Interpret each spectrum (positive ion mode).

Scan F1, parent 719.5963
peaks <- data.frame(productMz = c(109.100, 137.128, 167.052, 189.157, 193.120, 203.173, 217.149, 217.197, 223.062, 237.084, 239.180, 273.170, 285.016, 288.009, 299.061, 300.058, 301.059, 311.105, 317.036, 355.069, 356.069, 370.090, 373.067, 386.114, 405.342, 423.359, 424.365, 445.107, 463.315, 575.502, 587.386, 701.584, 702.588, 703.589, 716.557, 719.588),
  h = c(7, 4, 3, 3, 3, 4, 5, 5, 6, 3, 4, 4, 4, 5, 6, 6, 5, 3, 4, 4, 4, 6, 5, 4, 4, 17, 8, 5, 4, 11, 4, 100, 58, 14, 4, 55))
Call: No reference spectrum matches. No confident formula. Precursor loses H2O to 701.584. Fragments with one fitting formula: 109.100 C8H13+. RT 530 s.

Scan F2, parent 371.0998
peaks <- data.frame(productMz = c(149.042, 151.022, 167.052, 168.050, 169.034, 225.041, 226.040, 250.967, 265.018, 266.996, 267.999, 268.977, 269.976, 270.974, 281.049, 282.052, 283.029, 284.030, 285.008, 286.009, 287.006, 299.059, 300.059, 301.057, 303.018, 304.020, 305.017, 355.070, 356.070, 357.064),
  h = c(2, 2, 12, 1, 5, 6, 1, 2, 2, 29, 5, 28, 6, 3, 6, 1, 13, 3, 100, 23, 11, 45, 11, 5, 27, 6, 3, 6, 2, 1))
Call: Reads as siloxane background ion. RT 532 s.

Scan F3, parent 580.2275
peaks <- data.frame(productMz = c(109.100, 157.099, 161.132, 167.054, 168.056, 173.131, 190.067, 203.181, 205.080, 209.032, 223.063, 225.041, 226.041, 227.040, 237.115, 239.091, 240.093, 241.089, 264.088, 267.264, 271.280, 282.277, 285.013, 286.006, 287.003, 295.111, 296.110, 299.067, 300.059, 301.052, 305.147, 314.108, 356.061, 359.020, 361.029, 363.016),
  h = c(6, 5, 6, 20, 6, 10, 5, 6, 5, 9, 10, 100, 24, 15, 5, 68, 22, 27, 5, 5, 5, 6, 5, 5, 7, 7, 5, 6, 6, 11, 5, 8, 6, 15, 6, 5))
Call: Reads as siloxane background ion. RT 532 s.

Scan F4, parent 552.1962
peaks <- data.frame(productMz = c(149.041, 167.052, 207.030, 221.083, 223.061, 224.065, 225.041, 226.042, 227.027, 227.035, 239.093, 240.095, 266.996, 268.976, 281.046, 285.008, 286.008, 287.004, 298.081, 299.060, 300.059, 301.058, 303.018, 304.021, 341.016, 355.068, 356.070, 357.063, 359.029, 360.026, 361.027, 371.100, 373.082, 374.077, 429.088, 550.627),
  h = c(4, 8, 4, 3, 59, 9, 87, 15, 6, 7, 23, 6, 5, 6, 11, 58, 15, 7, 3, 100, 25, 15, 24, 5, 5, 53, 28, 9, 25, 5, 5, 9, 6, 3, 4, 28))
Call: Reads as siloxane background ion. RT 532 s.

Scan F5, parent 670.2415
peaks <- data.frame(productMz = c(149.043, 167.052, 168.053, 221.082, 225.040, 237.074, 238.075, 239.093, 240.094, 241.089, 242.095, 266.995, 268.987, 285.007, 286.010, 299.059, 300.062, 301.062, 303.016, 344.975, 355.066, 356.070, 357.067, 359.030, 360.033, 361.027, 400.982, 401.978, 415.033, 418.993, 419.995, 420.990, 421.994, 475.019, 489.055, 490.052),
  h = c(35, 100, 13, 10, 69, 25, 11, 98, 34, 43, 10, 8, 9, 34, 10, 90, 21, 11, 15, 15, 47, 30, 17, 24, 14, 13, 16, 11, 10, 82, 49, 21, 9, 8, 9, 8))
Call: Reads as siloxane background ion. RT 535 s.

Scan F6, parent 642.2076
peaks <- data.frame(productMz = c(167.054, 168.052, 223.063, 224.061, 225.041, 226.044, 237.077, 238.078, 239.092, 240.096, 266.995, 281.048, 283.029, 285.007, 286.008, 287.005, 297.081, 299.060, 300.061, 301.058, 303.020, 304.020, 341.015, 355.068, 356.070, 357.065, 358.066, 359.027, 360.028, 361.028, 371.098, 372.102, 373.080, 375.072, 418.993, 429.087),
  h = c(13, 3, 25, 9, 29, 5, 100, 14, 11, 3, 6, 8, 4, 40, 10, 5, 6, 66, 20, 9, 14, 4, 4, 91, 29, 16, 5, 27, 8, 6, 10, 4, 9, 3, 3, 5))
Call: Reads as siloxane background ion. RT 535 s.

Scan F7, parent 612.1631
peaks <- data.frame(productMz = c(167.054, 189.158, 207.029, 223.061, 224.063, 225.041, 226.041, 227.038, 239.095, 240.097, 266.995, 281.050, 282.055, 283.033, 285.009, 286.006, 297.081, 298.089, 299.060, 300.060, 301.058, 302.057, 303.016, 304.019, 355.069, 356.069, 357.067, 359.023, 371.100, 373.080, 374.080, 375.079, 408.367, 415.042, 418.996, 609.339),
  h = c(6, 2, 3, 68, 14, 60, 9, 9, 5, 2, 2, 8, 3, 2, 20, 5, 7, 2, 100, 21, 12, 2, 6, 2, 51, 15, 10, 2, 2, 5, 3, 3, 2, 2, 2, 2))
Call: Reads as siloxane background ion. RT 535 s.

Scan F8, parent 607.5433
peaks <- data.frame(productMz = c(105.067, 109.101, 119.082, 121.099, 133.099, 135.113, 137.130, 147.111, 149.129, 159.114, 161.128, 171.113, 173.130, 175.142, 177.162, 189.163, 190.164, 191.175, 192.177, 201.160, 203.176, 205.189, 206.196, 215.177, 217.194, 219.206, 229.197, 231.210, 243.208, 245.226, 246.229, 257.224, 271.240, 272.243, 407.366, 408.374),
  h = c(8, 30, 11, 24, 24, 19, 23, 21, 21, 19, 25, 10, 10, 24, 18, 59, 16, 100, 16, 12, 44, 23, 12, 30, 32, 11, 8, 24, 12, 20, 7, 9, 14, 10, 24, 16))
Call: C42H71O2+; most likely C42H70O2 as [M+H]+. No structure assigned. Some main peaks are unassigned, so the spectrum may be mixed. RT 540 s.

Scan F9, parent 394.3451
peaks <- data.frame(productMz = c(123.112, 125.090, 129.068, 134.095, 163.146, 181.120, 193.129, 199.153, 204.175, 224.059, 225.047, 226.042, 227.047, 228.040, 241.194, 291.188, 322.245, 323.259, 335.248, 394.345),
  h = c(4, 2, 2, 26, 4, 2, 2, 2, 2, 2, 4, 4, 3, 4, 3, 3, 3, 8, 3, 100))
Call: [M+H]+ of C28H43N; best candidate, uncertain: DODPA, CC(C)(C)CC(C)(C)c1ccc(Nc2ccc(C(C)(C)CC(C)(C)C)cc2)cc1. Class: Benzene and substituted derivatives. This scan alone may not settle the call. RT 542 s.
Fragment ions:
- 394.345 C28H44N+ precursor
- 323.259 C23H33N+•
- 241.194 C18H25+
- 204.175 C14H22N+
- 134.095 C9H12N+
Possible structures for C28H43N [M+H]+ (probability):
- DODPA, CC(C)(C)CC(C)(C)c1ccc(Nc2ccc(C(C)(C)CC(C)(C)C)cc2)cc1: 64%
- CCCCCC(C)(C)c1ccc(Nc2ccc(C(C)(C)CCCCC)cc2)cc1: 10%
- CCC(C)(C)C(C)(C)c1ccc(Nc2ccc(C(C)(C)C(C)(C)CC)cc2)cc1: 3%
- none of these: 23%

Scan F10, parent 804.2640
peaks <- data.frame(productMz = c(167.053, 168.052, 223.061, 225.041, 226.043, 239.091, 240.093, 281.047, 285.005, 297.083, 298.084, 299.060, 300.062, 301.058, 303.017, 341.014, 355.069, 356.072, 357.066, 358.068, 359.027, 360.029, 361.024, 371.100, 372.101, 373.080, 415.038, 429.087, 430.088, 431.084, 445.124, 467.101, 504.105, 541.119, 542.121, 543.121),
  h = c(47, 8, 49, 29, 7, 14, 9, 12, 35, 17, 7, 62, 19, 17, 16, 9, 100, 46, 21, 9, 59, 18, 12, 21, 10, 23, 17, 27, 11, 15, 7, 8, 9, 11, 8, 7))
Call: Reads as siloxane background ion. RT 544 s.

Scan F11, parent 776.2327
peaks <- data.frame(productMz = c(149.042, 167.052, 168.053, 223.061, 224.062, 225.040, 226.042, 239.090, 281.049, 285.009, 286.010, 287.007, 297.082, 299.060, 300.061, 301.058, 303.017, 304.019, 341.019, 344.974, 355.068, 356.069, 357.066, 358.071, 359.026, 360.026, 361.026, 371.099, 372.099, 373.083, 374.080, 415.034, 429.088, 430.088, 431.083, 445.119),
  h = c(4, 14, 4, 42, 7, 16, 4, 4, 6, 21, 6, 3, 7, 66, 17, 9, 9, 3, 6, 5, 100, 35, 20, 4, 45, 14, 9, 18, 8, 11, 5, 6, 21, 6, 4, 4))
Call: Reads as siloxane background ion. RT 545 s.

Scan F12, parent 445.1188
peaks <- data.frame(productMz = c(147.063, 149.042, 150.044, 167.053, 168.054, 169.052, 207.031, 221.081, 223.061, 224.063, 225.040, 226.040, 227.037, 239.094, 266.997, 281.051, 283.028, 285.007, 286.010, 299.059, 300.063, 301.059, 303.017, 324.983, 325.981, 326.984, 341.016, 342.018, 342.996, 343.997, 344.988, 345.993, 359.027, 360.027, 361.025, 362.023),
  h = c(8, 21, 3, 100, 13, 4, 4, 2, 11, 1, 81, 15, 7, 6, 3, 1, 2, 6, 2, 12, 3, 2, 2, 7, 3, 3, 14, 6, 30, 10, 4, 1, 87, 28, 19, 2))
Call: Reads as siloxane background ion. RT 547 s.

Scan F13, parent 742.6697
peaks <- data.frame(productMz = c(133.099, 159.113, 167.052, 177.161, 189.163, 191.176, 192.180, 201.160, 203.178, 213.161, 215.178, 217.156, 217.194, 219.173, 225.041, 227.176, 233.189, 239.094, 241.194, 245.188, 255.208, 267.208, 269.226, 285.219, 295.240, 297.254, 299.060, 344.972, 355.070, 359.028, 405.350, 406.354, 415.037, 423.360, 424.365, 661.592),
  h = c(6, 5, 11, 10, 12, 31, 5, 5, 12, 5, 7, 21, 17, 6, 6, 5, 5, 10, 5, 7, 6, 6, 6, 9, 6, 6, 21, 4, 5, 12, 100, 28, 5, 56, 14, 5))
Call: Composition C48H88NO4+; not identified further. This scan alone may not settle the call. RT 547 s.

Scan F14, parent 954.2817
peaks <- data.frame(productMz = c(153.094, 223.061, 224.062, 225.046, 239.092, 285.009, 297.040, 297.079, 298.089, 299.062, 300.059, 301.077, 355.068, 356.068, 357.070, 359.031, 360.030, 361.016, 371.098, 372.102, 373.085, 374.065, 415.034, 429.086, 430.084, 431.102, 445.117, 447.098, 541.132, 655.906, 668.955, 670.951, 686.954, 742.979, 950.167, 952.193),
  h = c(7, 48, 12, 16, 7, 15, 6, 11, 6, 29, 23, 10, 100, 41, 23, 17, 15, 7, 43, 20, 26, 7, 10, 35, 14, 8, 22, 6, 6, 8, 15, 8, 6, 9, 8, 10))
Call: Reads as siloxane background ion. RT 549 s.

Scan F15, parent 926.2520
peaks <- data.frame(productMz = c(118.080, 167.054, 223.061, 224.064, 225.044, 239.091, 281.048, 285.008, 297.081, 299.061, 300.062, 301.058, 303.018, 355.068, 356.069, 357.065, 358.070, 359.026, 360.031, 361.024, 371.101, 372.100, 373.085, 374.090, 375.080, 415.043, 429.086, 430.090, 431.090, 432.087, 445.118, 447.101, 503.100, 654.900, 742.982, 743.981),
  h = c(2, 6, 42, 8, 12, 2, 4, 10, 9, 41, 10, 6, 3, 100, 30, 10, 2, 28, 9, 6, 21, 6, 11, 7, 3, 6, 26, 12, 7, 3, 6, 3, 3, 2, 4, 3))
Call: Reads as siloxane background ion. RT 550 s.

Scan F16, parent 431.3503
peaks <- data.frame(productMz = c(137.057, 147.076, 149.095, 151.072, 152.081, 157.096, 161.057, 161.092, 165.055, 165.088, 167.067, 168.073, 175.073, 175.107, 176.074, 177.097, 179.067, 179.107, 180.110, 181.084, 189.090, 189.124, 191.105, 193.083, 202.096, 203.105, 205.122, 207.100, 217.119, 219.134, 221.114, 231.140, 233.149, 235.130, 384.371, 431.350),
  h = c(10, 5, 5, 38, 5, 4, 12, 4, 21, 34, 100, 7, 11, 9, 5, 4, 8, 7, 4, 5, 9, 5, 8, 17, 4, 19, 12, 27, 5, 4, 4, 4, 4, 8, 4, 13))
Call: Composition C28H47O3+; not identified further. This scan alone may not settle the call. Some main peaks are unassigned, so the spectrum may be mixed. RT 552 s.

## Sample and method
MS platform: maXis
Run type: blank
Method: C18 reversed phase LC, maXis Q-TOF, ESI positive
Study: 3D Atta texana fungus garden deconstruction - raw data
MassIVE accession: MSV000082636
